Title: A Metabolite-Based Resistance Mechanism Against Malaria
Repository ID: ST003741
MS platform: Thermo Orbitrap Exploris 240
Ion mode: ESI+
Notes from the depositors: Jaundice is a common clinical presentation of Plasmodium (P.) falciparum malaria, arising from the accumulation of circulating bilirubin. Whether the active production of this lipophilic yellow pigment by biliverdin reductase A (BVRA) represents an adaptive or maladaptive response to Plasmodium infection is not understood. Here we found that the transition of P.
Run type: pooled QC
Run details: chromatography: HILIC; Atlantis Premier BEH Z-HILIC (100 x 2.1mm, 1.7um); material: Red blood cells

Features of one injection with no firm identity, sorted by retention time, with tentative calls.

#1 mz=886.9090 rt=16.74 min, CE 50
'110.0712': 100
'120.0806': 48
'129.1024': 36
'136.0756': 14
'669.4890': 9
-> Small ions: 136.0756 C8H10NO+, 129.1024 C6H13N2O+, 120.0806 C8H10N+, 110.0712 C5H8N3+. The spectrum may be mixed.

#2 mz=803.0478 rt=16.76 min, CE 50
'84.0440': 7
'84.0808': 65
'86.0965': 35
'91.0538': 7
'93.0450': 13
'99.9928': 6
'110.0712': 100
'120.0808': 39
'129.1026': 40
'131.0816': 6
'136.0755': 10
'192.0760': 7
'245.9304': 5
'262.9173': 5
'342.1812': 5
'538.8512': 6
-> Small ions: 136.0755 C8H10NO+, 131.0816 C5H11N2O2+, 129.1026 C6H13N2O+, 120.0808 C8H10N+, 110.0712 C5H8N3+, 93.0450 C5H5N2+, 91.0538 C7H7+, 86.0965 C5H12N+, 84.0808 C5H10N+, 84.0440 C4H6NO+. The spectrum may be mixed.

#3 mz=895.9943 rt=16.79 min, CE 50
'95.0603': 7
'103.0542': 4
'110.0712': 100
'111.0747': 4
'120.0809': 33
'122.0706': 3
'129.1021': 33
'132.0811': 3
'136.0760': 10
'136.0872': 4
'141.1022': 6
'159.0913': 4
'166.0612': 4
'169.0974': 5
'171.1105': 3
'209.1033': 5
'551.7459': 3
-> Small ions: 141.1022 C7H13N2O+, 136.0760 C8H10NO+, 129.1021 C6H13N2O+, 120.0809 C8H10N+, 110.0712 C5H8N3+, 95.0603 C5H7N2+. The spectrum may be mixed.

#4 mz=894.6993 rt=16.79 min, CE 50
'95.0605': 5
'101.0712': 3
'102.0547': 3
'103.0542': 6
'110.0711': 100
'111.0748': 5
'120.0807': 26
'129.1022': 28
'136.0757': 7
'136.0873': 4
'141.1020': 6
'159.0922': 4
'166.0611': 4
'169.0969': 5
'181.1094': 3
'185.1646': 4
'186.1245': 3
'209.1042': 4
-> Small ions: 141.1020 C7H13N2O+, 136.0757 C8H10NO+, 129.1022 C6H13N2O+, 120.0807 C8H10N+, 110.0711 C5H8N3+, 103.0542 C8H7+, 95.0605 C5H7N2+. The spectrum may be mixed.

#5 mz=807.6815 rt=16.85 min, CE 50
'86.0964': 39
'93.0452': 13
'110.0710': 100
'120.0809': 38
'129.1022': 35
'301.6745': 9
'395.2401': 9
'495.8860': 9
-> Small ions: 129.1022 C6H13N2O+, 120.0809 C8H10N+, 110.0710 C5H8N3+, 86.0964 C5H12N+. The spectrum may be mixed.

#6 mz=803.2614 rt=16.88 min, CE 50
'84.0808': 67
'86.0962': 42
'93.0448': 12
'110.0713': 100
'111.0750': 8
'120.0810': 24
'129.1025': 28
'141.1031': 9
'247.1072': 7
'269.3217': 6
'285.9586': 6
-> Small ions: 129.1025 C6H13N2O+, 120.0810 C8H10N+, 110.0713 C5H8N3+, 93.0448 C5H5N2+, 86.0962 C5H12N+, 84.0808 C5H10N+. The spectrum may be mixed.

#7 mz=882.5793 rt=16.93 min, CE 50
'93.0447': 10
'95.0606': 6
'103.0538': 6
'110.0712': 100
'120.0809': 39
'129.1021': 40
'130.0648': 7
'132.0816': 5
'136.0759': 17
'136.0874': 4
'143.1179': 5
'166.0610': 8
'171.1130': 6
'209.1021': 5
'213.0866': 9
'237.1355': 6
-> Small ions: 171.1130 C8H15N2O2+, 136.0759 C8H10NO+, 130.0648 C9H8N+, 129.1021 C6H13N2O+, 120.0809 C8H10N+, 110.0712 C5H8N3+, 103.0538 C8H7+, 95.0606 C5H7N2+, 93.0447 C5H5N2+. The spectrum may be mixed.

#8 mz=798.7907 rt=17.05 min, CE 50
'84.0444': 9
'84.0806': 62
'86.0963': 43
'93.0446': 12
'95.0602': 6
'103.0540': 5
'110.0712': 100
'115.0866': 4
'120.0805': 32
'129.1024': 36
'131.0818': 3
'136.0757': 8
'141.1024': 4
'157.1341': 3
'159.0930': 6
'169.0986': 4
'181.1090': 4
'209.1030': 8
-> Small ions: 136.0757 C8H10NO+, 129.1024 C6H13N2O+, 120.0805 C8H10N+, 110.0712 C5H8N3+, 103.0540 C8H7+, 95.0602 C5H7N2+, 93.0446 C5H5N2+, 86.0963 C5H12N+, 84.0806 C5H10N+, 84.0444 C4H6NO+. The spectrum may be mixed.

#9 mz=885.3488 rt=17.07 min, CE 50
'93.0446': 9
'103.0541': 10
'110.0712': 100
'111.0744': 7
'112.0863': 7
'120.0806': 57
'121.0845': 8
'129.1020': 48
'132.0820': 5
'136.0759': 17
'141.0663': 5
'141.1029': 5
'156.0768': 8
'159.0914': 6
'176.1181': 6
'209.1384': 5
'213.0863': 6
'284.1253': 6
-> Small ions: 159.0914 C10H11N2+, 156.0768 C6H10N3O2+, 136.0759 C8H10NO+, 129.1020 C6H13N2O+, 120.0806 C8H10N+, 110.0712 C5H8N3+, 103.0541 C8H7+, 93.0446 C5H5N2+.

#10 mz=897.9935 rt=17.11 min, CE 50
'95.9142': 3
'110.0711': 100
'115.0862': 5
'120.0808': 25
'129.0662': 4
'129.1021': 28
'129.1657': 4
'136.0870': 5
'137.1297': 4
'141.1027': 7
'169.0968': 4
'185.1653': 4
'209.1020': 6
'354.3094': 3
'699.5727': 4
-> Small ions: 129.1021 C6H13N2O+, 120.0808 C8H10N+, 110.0711 C5H8N3+. The spectrum may be mixed.

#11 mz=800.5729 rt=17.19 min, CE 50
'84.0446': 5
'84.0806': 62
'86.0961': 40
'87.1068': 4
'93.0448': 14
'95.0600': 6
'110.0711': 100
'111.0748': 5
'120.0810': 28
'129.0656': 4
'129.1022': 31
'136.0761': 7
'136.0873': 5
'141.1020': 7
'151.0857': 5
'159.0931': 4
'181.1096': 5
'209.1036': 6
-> Small ions: 141.1020 C7H13N2O+, 136.0761 C8H10NO+, 129.1022 C6H13N2O+, 120.0810 C8H10N+, 110.0711 C5H8N3+, 95.0600 C5H7N2+, 93.0448 C5H5N2+, 86.0961 C5H12N+, 84.0806 C5H10N+, 84.0446 C4H6NO+. The spectrum may be mixed.

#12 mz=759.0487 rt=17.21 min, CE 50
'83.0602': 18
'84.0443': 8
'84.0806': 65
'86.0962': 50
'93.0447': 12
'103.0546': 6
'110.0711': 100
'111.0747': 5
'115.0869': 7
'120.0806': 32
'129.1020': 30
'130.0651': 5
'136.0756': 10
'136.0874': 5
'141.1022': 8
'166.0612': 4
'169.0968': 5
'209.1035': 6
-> Small ions: 141.1022 C7H13N2O+, 136.0756 C8H10NO+, 129.1020 C6H13N2O+, 120.0806 C8H10N+, 115.0869 C5H11N2O+, 110.0711 C5H8N3+, 103.0546 C8H7+, 93.0447 C5H5N2+, 86.0962 C5H12N+, 84.0806 C5H10N+, 84.0443 C4H6NO+, 83.0602 C4H7N2+. The spectrum may be mixed.

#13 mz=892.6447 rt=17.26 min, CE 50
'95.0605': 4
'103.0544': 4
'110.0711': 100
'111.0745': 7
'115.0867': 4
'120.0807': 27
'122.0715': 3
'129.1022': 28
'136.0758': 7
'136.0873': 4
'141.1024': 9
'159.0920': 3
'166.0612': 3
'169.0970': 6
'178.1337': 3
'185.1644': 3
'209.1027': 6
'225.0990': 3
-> Small ions: 169.0970 C8H13N2O2+, 141.1024 C7H13N2O+, 136.0758 C8H10NO+, 129.1022 C6H13N2O+, 120.0807 C8H10N+, 110.0711 C5H8N3+. The spectrum may be mixed.

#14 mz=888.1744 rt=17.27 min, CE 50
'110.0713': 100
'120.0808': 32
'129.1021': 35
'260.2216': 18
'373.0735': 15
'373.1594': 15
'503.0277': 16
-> Small ions: 129.1021 C6H13N2O+, 120.0808 C8H10N+, 110.0713 C5H8N3+. The spectrum may be mixed.

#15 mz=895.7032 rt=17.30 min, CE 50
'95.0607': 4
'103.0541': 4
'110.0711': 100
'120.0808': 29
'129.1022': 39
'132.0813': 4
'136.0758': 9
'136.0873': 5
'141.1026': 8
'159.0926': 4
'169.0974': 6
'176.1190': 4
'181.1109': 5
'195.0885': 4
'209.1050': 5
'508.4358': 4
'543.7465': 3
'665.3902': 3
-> Small ions: 169.0974 C8H13N2O2+, 141.1026 C7H13N2O+, 136.0758 C8H10NO+, 129.1022 C6H13N2O+, 120.0808 C8H10N+, 110.0711 C5H8N3+. The spectrum may be mixed.

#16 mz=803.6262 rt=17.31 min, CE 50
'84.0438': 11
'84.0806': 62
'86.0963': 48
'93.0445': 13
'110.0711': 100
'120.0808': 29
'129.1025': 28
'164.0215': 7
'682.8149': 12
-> Small ions: 129.1025 C6H13N2O+, 120.0808 C8H10N+, 110.0711 C5H8N3+, 93.0445 C5H5N2+, 86.0963 C5H12N+, 84.0806 C5H10N+. The spectrum may be mixed.

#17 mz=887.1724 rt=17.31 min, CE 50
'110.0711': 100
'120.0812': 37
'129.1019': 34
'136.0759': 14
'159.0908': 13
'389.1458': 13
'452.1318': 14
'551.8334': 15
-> Small ions: 136.0759 C8H10NO+, 129.1019 C6H13N2O+, 110.0711 C5H8N3+. The spectrum may be mixed.

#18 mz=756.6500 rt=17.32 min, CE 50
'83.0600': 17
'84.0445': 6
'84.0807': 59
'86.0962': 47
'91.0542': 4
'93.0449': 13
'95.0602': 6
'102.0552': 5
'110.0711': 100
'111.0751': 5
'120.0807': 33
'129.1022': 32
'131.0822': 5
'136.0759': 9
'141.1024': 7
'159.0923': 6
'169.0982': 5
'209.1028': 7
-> Small ions: 141.1024 C7H13N2O+, 136.0759 C8H10NO+, 129.1022 C6H13N2O+, 120.0807 C8H10N+, 110.0711 C5H8N3+, 102.0552 C4H8NO2+, 95.0602 C5H7N2+, 93.0449 C5H5N2+, 86.0962 C5H12N+, 84.0807 C5H10N+, 84.0445 C4H6NO+, 83.0600 C4H7N2+. The spectrum may be mixed.

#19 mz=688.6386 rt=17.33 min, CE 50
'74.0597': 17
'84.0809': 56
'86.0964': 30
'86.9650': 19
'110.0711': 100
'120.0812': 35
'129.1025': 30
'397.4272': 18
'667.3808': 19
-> Small ions: 129.1025 C6H13N2O+, 110.0711 C5H8N3+, 86.0964 C5H12N+, 84.0809 C5H10N+, 74.0597 C3H8NO+. The spectrum may be mixed.

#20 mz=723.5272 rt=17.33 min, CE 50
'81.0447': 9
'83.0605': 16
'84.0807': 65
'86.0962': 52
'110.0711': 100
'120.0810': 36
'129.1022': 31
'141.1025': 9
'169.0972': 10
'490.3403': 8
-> Small ions: 169.0972 C8H13N2O2+, 141.1025 C7H13N2O+, 129.1022 C6H13N2O+, 120.0810 C8H10N+, 110.0711 C5H8N3+, 86.0962 C5H12N+, 84.0807 C5H10N+, 83.0605 C4H7N2+, 81.0447 C4H5N2+. The spectrum may be mixed.

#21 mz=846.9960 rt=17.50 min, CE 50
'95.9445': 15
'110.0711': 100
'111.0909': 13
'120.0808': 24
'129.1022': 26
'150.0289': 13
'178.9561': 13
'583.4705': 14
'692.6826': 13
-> Small ions: 129.1022 C6H13N2O+, 120.0808 C8H10N+, 110.0711 C5H8N3+. The spectrum may be mixed.

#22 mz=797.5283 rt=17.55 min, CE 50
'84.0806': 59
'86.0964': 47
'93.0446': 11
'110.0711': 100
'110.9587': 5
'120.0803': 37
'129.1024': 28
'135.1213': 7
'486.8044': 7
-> Small ions: 129.1024 C6H13N2O+, 120.0803 C8H10N+, 110.0711 C5H8N3+, 93.0446 C5H5N2+, 86.0964 C5H12N+, 84.0806 C5H10N+. The spectrum may be mixed.

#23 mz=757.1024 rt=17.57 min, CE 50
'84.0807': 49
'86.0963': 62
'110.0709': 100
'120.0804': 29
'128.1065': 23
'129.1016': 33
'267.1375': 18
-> Small ions: 128.1065 C7H14NO+, 120.0804 C8H10N+, 110.0709 C5H8N3+, 86.0963 C5H12N+, 84.0807 C5H10N+. The spectrum may be mixed.

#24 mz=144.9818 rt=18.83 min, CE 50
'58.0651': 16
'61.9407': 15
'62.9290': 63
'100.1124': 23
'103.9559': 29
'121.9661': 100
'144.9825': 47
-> Reads as inorganic or metal-containing ion.
